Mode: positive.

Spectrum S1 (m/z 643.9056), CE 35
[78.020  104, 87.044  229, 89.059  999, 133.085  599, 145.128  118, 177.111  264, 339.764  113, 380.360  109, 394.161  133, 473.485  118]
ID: No formula scored well. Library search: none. The spectrum may be mixed. It comes off at 15 s.

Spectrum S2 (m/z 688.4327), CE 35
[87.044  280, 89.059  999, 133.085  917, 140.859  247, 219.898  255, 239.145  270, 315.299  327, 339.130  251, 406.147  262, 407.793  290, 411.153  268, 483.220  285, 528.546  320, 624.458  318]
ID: No formula scored well. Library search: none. The spectrum may be mixed. It comes off at 17 s.

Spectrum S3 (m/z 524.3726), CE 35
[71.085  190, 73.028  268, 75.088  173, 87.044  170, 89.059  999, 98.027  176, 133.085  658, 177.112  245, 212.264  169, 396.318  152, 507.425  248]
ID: No formula scored well. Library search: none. The spectrum may be mixed. It comes off at 18 s.

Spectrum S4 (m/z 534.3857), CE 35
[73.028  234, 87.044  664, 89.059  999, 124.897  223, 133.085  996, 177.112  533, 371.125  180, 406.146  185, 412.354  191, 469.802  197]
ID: No formula scored well. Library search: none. The spectrum may be mixed. It comes off at 19 s.

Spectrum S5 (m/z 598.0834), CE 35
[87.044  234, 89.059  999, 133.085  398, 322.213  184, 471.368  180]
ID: No formula scored well. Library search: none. It comes off at 19 s.

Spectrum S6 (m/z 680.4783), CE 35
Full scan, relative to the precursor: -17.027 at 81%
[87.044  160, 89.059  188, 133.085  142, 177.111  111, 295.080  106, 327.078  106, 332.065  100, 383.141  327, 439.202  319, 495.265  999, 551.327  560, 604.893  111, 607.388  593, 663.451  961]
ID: [M+NH4]+ of C42H63O4P; best candidate, uncertain: Tris(2,4-di-tert-butylphenyl)phosphate, CC(C)(C)c1ccc(OP(=O)(Oc2ccc(C(C)(C)C)cc2C(C)(C)C)Oc2ccc(C(C)(C)C)cc2C(C)(C)C)c(C(C)(C)C)c1. Likely class: Organic phosphoric acids and derivatives. (p = 0.69). It comes off at 20 s.
Assigned peaks: 439.202 C26H32O4P+; 495.265 C30H40O4P+; 551.327 C34H48O4P+; 607.388 C38H56O4P+ (C4H11N lost); 663.451 C42H64O4P+ (NH3 lost)
Candidates for C42H63O4P [M+NH4]+, with the chance of each: 0.69 Tris(2,4-di-tert-butylphenyl)phosphate, CC(C)(C)c1ccc(OP(=O)(Oc2ccc(C(C)(C)C)cc2C(C)(C)C)Oc2ccc(C(C)(C)C)cc2C(C)(C)C)c(C(C)(C)C)c1; 0.04 tris(3,5-ditert-butylphenyl) phosphate, CC(C)(C)c1cc(OP(=O)(Oc2cc(C(C)(C)C)cc(C(C)(C)C)c2)Oc2cc(C(C)(C)C)cc(C(C)(C)C)c2)cc(C(C)(C)C)c1; 0.27 none of these

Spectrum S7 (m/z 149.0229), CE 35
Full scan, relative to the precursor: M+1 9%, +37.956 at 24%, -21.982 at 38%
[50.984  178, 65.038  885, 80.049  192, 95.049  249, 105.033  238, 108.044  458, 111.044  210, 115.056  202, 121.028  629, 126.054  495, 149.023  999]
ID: Composition C8H5O3+; not identified further. It comes off at 20 s.

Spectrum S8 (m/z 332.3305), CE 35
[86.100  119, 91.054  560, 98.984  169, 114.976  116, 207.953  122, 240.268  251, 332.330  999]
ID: Likely Benzyl-dimethyl-tetradecylammonium, CCCCCCCCCCCCCC[N+](C)(C)Cc1ccccc1 or a close isomer (C23H42N, [M]+). Likely class: Benzene and substituted derivatives. A better scan would help confirm this. (p = 0.87). It comes off at 22 s.
Assigned peaks: 91.054 C7H7+; 240.268 C16H34N+ (C7H8 lost); 332.330 C23H42N+ (precursor)
Candidates, with the chance of each: 0.35 Benzyl-dimethyl-tetradecylammonium, CCCCCCCCCCCCCC[N+](C)(C)Cc1ccccc1 as [M]+; 0.04 N-benzylhexadecan-1-amine, CCCCCCCCCCCCCCCCNCc1ccccc1 as [M+H]+; 0.03 Piptamine(antibiotic), CCCCCCCCCCCCCCCN(C)Cc1ccccc1 as [M+H]+; 0.58 none of these

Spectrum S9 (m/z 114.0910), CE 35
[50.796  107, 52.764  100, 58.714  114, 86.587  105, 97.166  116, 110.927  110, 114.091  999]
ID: Composition C6H12NO+; not identified further. A better scan would help confirm this. The spectrum may be mixed. It comes off at 23 s.

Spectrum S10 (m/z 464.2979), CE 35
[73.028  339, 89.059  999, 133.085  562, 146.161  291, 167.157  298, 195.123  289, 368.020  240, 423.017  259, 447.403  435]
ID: Best ion formula, uncertain: C26H42NO6+. A better scan would help confirm this. (p = 0.85) The spectrum may be mixed. It comes off at 26 s.
Assigned peaks: 73.028 C3H5O2+; 195.123 C8H19O5+

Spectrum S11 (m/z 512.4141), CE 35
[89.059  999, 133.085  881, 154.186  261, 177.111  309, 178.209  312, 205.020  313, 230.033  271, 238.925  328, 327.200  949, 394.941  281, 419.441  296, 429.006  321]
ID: Ion C26H58NO8+, likely [M+NH4]+ of C26H54O8; structure open. Likely class: Organooxygen compounds. (p = 0.89) The spectrum may be mixed. It comes off at 27 s.
Assigned peaks: 89.059 C4H9O2+; 133.085 C6H13O3+; 177.111 C8H17O4+; 327.200 C14H31O8+
Candidates for C26H54O8 [M+NH4]+, with the chance of each: 0.30 Dodecylheptaglycol, CCCCCCCCCCCCOCCOCCOCCOCCOCCOCCOCCO; 0.05 CCCCCCCCCCC(C)OCCOCCOCCOCCOCCOCCOCCO (in silico); 0.65 none of these

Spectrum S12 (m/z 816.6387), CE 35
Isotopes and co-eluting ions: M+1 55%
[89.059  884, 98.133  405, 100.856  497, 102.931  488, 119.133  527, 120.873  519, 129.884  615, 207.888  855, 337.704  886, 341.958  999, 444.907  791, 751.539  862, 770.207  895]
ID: Best ion formula, uncertain: C42H90NO13+. A better scan would help confirm this. Much of the strong signal is not assigned to this ion. It comes off at 28 s.

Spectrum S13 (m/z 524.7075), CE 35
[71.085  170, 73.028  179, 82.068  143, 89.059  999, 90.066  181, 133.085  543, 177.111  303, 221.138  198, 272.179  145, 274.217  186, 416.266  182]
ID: No formula scored well. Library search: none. The spectrum may be mixed. It comes off at 29 s.

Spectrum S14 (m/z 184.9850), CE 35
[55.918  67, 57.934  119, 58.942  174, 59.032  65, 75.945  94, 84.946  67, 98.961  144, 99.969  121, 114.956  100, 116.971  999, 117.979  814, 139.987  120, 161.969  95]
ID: Reads as inorganic or metal-containing ion. (p = 0.80). It comes off at 29 s.

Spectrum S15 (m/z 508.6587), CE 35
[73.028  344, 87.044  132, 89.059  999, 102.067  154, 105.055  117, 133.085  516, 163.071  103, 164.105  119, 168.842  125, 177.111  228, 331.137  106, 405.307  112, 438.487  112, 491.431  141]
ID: No formula scored well. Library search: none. The spectrum may be mixed. It comes off at 30 s.

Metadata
Source: Homo sapiens
MS platform: Obitrap ID-X Tribrid
Study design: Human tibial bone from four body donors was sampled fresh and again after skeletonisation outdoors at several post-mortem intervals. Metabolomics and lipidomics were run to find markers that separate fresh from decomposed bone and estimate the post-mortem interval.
Decomposition stage: Fresh
Method: HILIC, positive ESI, metabolomics
Clinical group: deceased body donor
Material: tibial bone
Time: 2-10 days (fresh, pre-placement)
Title: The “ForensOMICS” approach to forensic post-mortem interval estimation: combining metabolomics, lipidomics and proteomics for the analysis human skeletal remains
